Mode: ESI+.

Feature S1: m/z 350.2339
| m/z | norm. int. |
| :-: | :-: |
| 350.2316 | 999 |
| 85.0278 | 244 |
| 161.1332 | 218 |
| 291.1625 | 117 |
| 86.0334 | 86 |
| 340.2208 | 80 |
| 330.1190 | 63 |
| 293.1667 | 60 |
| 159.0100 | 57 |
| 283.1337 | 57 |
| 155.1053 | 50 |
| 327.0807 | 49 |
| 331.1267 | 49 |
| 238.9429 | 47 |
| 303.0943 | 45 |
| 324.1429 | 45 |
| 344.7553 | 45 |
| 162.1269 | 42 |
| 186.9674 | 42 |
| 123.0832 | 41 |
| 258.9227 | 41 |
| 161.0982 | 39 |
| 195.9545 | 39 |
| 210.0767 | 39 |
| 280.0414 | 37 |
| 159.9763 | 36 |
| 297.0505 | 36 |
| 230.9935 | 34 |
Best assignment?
Best ion formula, uncertain: C20H32NO4+. Retention time: 4.1 min.

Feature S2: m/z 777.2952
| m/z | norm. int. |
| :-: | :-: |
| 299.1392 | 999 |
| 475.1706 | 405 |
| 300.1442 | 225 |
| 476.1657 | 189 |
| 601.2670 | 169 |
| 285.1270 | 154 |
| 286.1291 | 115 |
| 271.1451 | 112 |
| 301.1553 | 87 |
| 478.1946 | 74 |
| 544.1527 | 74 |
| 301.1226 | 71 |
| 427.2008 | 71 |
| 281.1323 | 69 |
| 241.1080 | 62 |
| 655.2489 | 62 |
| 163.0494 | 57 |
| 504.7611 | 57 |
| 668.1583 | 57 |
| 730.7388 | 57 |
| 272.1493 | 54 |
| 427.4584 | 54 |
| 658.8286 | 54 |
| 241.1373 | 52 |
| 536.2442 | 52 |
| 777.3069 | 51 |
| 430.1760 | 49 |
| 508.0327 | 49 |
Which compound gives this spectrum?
Best ion formula, uncertain: C39H45N4O13+. A better scan would help confirm this. (p = 0.71). Retention time: 4.0 min.
Peak assignments: 163.0494 C8H7N2O2+; 271.1451 C16H19N2O2+; 285.1270 C21H17O+; 286.1291 C13H20NO6+; 299.1392 C17H19N2O3+; 301.1553 C17H21N2O3+; 430.1760 C25H24N3O4+; 476.1657 C22H26N3O9+; 544.1527 C25H26N3O11+; 601.2670 C33H37N4O7+; 777.3069 C39H45N4O13+ (precursor)

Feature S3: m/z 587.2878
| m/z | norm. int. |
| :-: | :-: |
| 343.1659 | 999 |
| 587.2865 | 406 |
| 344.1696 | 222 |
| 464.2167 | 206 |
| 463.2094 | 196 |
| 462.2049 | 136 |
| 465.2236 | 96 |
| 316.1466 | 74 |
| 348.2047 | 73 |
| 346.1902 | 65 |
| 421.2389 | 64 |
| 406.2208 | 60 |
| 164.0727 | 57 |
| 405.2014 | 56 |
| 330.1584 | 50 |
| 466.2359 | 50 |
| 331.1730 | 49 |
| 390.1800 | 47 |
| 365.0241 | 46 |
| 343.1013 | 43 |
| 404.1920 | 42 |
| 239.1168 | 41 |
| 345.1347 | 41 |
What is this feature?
Best ion formula, uncertain: C33H39N4O6+. (p = 0.56). Retention time: 4.0 min.
Peak assignments: 239.1168 C15H15N2O+; 330.1584 C21H20N3O+; 343.1013 C16H15N4O5+; 343.1659 C19H23N2O4+; 346.1902 C22H24N3O+; 390.1800 C23H24N3O3+; 405.2014 C21H29N2O6+; 406.2208 C22H32NO6+; 463.2094 C28H31O6+; 464.2167 C26H30N3O5+; 587.2865 C33H39N4O6+ (precursor)
Chance of each structure for C33H38N4O6 [M+H]+: Phycourobilin, C=CC1=C(C)C(CC2=NC(=Cc3[nH]c(CC4NC(=O)C(C)=C4C=C)c(C)c3CCC(=O)O)C(CCC(=O)O)=C2C)NC1=O (0.07); C=CC1=C(C)C(Cc2[nH]c(C=c3[nH]c(=CC4=NC(=O)C(C)C4=CC)c(C)c3CCC(=O)O)c(CCC(=O)O)c2C)NC1=O (0.06); none of these (0.87)

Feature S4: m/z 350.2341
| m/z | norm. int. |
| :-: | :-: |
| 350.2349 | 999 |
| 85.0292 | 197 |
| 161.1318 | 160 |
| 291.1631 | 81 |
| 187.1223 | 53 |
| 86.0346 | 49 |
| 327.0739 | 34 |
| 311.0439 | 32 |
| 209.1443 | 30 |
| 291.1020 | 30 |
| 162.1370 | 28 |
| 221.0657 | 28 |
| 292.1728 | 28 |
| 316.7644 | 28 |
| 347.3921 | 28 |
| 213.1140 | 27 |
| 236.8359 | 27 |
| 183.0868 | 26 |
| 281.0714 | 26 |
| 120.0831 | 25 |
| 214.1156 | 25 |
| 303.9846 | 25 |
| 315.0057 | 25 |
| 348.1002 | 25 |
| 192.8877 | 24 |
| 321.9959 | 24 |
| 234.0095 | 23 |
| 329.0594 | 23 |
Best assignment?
Best ion formula, uncertain: C20H32NO4+. Retention time: 4.1 min.

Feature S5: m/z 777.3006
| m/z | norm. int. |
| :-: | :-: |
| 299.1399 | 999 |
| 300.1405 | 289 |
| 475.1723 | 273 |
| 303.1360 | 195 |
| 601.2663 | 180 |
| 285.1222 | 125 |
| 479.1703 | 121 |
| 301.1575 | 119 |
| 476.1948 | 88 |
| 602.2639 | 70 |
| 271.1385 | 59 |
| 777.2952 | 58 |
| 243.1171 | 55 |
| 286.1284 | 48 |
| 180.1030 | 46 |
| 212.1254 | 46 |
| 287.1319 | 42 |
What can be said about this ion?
C39H45N4O13+; most likely C39H44N4O13 as [M+H]+. No structure assigned. (p = 0.72). Retention time: 4.2 min.
Peak assignments: 180.1030 C10H14NO2+; 212.1254 C6H18N3O5+; 285.1222 C16H17N2O3+; 299.1399 C17H19N2O3+; 601.2663 C33H37N4O7+; 777.2952 C39H45N4O13+ (precursor)

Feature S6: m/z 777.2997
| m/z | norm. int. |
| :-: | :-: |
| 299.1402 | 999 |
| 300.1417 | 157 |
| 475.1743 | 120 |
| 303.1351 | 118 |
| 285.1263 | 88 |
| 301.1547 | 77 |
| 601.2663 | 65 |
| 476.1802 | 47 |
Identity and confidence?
C39H45N4O13+; most likely C39H44N4O13 as [M+H]+. No structure assigned. Likely class: Tetrapyrroles and derivatives. (p = 0.73). Retention time: 4.2 min.
Peak assignments: 299.1402 C17H19N2O3+; 301.1547 C17H21N2O3+; 303.1351 C16H19N2O4+; 601.2663 C33H37N4O7+

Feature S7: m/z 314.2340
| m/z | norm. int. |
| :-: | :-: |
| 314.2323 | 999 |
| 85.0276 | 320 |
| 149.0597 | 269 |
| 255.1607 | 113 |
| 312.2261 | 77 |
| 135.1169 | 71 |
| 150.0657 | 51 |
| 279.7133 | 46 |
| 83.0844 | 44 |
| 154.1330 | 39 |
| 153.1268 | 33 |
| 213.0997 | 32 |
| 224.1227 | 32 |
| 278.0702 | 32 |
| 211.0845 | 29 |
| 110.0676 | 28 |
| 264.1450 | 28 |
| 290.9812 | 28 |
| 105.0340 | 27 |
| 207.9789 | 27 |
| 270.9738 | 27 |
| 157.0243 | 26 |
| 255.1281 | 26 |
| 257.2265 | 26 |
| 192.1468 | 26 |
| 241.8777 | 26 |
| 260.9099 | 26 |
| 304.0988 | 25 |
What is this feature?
Best ion formula, uncertain: C17H32NO4+. Likely class: Fatty Acyls. (p = 0.53). Retention time: 4.0 min.
Peak assignments: 83.0844 C6H11+; 85.0276 C4H5O2+; 105.0340 C7H5O+; 135.1169 C10H15+; 149.0597 C9H9O2+; 153.1268 C10H17O+; 255.1607 C14H23O4+ loss of C3H9N; 314.2323 C17H32NO4+ (precursor)

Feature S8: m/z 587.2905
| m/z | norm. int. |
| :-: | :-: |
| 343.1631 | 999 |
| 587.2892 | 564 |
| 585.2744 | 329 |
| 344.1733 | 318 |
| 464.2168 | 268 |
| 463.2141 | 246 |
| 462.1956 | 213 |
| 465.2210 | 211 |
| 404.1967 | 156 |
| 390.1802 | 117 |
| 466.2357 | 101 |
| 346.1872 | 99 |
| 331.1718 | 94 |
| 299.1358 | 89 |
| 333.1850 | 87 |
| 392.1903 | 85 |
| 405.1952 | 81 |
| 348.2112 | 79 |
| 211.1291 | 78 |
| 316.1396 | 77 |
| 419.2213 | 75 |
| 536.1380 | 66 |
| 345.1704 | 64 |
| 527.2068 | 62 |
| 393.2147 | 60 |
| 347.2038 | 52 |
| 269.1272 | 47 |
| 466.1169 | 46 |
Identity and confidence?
C33H39N4O6+; most likely C33H38N4O6 as [M+H]+. No structure assigned. Likely class: Tetrapyrroles and derivatives. A better scan would help confirm this. (p = 0.85). Retention time: 4.1 min.
Peak assignments: 211.1291 C7H19N2O5+; 269.1272 C16H17N2O2+; 299.1358 C12H19N4O5+; 331.1718 C23H23O2+; 333.1850 C23H25O2+; 348.2112 C15H30N3O6+; 390.1802 C23H24N3O3+; 404.1967 C24H26N3O3+; 463.2141 C28H31O6+; 464.2168 C26H30N3O5+; 465.2210 C30H29N2O3+; 587.2892 C33H39N4O6+ (precursor)
Chance of each structure for C33H38N4O6 [M+H]+: C=CC1=C(C)C(Cc2[nH]c(C=c3[nH]c(=CC4=NC(=O)C(C)C4=CC)c(C)c3CCC(=O)O)c(CCC(=O)O)c2C)NC1=O (0.38); none of these (0.62)

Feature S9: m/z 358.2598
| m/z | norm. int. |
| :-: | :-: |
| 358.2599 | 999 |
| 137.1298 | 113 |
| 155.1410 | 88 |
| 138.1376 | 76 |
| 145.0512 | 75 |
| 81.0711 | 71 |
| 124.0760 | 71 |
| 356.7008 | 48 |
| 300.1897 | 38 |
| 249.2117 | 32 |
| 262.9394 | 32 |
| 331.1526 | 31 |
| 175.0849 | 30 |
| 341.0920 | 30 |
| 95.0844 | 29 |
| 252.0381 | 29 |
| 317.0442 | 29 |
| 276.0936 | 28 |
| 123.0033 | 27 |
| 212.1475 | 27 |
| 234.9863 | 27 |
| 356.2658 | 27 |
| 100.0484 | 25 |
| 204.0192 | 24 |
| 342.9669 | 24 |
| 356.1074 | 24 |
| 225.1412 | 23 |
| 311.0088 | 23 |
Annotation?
Best ion formula, uncertain: C19H36NO5+. A better scan would help confirm this. Retention time: 4.1 min.

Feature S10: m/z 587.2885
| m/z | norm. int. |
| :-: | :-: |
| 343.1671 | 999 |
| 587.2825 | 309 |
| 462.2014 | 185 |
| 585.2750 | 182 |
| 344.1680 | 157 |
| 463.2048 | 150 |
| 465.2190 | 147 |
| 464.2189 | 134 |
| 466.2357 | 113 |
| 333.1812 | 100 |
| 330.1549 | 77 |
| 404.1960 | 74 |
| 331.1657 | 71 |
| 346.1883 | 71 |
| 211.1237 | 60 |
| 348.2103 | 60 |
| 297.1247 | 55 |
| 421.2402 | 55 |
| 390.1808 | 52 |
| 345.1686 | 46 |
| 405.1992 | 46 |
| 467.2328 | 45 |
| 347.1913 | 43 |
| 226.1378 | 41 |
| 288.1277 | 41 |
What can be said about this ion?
C33H39N4O6+; most likely C33H38N4O6 as [M+H]+. No structure assigned. (p = 0.70). Retention time: 4.0 min.
Peak assignments: 211.1237 C14H15N2+; 297.1247 C17H17N2O3+; 331.1657 C18H23N2O4+; 333.1812 C18H25N2O4+; 347.1913 C14H27N4O6+; 348.2103 C15H30N3O6+; 390.1808 C23H24N3O3+; 404.1960 C24H26N3O3+; 462.2014 C26H28N3O5+; 463.2048 C30H27N2O3+; 465.2190 C30H29N2O3+; 587.2825 C33H39N4O6+ (precursor)
Chance of each structure for C33H38N4O6 [M+H]+: C=CC1=C(C)C(Cc2[nH]c(C=c3[nH]c(=CC4=NC(=O)C(C)C4=CC)c(C)c3CCC(=O)O)c(CCC(=O)O)c2C)NC1=O (0.08); Phycourobilin, C=CC1=C(C)C(CC2=NC(=Cc3[nH]c(CC4NC(=O)C(C)=C4C=C)c(C)c3CCC(=O)O)C(CCC(=O)O)=C2C)NC1=O (0.08); none of these (0.84)

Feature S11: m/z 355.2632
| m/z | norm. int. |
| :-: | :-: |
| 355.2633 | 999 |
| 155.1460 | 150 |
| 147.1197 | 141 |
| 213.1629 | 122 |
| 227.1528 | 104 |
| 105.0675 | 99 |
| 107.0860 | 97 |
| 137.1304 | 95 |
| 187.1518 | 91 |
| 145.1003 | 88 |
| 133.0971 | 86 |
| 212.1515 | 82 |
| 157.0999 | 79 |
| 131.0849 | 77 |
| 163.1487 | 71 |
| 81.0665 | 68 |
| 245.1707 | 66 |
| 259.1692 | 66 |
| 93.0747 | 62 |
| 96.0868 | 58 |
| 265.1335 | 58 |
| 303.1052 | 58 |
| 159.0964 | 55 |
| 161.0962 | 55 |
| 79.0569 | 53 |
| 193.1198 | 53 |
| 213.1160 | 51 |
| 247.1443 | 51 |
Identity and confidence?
Best ion formula, uncertain: C24H35O2+. Retention time: 4.0 min.

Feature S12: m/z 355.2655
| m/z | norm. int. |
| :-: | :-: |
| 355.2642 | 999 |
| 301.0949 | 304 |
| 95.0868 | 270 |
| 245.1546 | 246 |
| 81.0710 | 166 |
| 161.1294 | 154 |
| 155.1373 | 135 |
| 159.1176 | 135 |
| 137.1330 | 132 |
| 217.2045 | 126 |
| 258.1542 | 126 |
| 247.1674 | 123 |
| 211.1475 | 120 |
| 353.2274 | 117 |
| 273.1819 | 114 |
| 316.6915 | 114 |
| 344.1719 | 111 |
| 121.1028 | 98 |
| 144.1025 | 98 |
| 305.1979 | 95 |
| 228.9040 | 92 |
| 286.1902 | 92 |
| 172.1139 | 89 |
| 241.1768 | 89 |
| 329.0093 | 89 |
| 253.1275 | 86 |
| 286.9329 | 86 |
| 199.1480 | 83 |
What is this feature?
Best ion formula, uncertain: C24H35O2+. A better scan would help confirm this. Retention time: 4.0 min.

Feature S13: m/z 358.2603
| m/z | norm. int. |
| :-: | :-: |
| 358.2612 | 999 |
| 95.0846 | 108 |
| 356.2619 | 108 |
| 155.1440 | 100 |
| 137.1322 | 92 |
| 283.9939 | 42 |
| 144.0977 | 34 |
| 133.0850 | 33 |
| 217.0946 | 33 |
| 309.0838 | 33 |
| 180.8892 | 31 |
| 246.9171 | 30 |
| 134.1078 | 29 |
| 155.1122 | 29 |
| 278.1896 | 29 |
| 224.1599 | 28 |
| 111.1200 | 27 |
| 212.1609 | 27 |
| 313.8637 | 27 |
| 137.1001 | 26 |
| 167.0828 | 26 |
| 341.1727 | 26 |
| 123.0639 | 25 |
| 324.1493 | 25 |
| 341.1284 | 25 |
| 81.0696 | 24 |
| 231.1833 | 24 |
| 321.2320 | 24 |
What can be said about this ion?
Best ion formula, uncertain: C19H36NO5+. A better scan would help confirm this. Retention time: 4.0 min.

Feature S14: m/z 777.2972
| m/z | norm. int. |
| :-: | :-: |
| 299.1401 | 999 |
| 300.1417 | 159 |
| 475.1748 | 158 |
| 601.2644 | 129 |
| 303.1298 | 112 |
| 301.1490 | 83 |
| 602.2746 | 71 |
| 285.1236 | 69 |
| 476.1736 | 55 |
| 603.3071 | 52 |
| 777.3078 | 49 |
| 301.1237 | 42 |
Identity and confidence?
C39H45N4O13+; most likely C39H44N4O13 as [M+H]+. No structure assigned. (p = 0.73). Retention time: 4.2 min.
Peak assignments: 285.1236 C16H17N2O3+; 299.1401 C17H19N2O3+

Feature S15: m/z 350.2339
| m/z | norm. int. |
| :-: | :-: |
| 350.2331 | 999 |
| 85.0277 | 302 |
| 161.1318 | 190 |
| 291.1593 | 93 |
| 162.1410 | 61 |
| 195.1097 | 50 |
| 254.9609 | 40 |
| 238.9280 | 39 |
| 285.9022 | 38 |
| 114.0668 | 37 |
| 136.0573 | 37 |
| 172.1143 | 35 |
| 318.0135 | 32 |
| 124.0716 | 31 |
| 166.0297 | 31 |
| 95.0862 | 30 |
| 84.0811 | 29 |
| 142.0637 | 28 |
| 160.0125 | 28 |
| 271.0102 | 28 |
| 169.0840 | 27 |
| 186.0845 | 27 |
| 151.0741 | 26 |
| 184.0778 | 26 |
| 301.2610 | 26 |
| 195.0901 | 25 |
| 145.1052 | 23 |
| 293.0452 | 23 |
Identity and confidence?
Best ion formula, uncertain: C20H32NO4+. Likely class: Fatty Acyls. (p = 0.90). Retention time: 4.1 min.
Peak assignments: 84.0811 C5H10N+; 85.0277 C4H5O2+; 95.0862 C7H11+; 161.1318 C12H17+; 291.1593 C17H23O4+ loss of C3H9N; 350.2331 C20H32NO4+ (precursor)

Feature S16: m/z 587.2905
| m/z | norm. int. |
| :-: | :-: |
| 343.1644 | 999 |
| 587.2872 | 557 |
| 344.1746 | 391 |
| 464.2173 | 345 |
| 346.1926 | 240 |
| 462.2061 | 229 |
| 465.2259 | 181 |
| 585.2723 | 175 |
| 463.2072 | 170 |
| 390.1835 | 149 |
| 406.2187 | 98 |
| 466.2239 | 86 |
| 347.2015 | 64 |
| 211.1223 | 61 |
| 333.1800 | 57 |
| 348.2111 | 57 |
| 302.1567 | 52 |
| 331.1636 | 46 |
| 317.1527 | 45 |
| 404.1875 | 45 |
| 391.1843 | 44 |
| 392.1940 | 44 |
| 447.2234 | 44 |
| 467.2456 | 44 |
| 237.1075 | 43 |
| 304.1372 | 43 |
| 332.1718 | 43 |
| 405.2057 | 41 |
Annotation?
C33H39N4O6+; most likely C33H38N4O6 as [M+H]+. No structure assigned. Likely class: Tetrapyrroles and derivatives. A better scan would help confirm this. (p = 0.88). Retention time: 4.1 min.
Peak assignments: 211.1223 C14H15N2+; 237.1075 C8H17N2O6+; 317.1527 C22H21O2+; 333.1800 C18H25N2O4+; 343.1644 C19H23N2O4+; 344.1746 C22H22N3O+; 346.1926 C22H24N3O+; 347.2015 C24H27O2+; 348.2111 C15H30N3O6+; 404.1875 C25H26NO4+; 406.2187 C29H28NO+; 447.2234 C22H31N4O6+; 464.2173 C26H30N3O5+; 587.2872 C33H39N4O6+ (precursor)
Chance of each structure for C33H38N4O6 [M+H]+: C=CC1=C(C)C(Cc2[nH]c(C=c3[nH]c(=CC4=NC(=O)C(C)C4=CC)c(C)c3CCC(=O)O)c(CCC(=O)O)c2C)NC1=O (0.38); none of these (0.62)

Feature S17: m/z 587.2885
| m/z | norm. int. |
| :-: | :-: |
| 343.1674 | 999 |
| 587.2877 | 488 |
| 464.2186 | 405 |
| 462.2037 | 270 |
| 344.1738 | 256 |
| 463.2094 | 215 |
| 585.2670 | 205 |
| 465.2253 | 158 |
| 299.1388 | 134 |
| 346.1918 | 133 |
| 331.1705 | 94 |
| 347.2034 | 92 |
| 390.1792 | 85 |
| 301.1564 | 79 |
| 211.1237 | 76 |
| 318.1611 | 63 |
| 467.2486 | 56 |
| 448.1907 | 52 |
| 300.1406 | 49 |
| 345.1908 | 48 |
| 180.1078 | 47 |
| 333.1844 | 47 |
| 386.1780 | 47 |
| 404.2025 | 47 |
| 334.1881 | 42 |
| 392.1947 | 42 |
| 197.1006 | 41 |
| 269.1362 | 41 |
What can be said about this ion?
C33H39N4O6+; most likely C33H38N4O6 as [M+H]+. No structure assigned. Likely class: Tetrapyrroles and derivatives. A better scan would help confirm this. (p = 0.90). Retention time: 4.1 min.
Peak assignments: 211.1237 C14H15N2+; 299.1388 C17H19N2O3+; 318.1611 C20H20N3O+; 331.1705 C23H23O2+; 333.1844 C23H25O2+; 345.1908 C18H25N4O3+; 346.1918 C22H24N3O+; 347.2034 C24H27O2+; 386.1780 C25H24NO3+; 404.2025 C29H26NO+; 448.1907 C30H26NO3+; 463.2094 C28H31O6+; 587.2877 C33H39N4O6+ (precursor)
Chance of each structure for C33H38N4O6 [M+H]+: C=CC1=C(C)C(Cc2[nH]c(C=c3[nH]c(=CC4=NC(=O)C(C)C4=CC)c(C)c3CCC(=O)O)c(CCC(=O)O)c2C)NC1=O (0.38); none of these (0.62)

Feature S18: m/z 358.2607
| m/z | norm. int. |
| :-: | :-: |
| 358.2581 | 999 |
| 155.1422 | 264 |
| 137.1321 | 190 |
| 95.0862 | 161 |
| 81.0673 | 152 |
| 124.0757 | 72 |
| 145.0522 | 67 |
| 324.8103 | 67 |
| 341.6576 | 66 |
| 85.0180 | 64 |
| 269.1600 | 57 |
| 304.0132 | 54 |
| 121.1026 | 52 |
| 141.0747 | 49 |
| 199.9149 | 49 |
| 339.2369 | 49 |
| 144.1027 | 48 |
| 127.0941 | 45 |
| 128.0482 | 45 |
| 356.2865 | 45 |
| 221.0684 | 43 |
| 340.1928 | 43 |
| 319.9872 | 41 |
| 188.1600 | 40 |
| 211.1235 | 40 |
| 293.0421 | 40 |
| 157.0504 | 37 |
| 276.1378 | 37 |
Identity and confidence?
Best ion formula, uncertain: C19H36NO5+. A better scan would help confirm this. Retention time: 4.1 min.

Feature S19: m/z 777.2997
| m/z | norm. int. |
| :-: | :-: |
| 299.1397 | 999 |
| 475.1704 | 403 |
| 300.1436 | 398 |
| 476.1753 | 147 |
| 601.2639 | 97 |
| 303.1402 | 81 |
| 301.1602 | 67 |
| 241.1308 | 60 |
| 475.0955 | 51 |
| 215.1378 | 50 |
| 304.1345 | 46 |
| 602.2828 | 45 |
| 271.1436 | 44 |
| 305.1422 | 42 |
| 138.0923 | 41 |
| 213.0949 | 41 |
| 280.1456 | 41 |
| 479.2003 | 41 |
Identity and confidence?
C39H45N4O13+; most likely C39H44N4O13 as [M+H]+. No structure assigned. A better scan would help confirm this. (p = 0.72). Retention time: 4.1 min.
Peak assignments: 138.0923 C8H12NO+; 215.1378 C10H19N2O3+; 271.1436 C16H19N2O2+; 280.1456 C17H18N3O+; 299.1397 C17H19N2O3+

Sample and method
Species: Homo sapiens
Instrument: impact
Preparation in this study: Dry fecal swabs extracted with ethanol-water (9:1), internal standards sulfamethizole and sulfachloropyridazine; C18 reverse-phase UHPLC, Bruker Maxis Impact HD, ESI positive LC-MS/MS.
Time: day 12
Material: feces
Extract: ethanol-water (9:1)
Method: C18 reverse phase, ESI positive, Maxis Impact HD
Clinical group: healthy
Project: Malawi Legume Study
Tags: Stool, metabolomics
Accession: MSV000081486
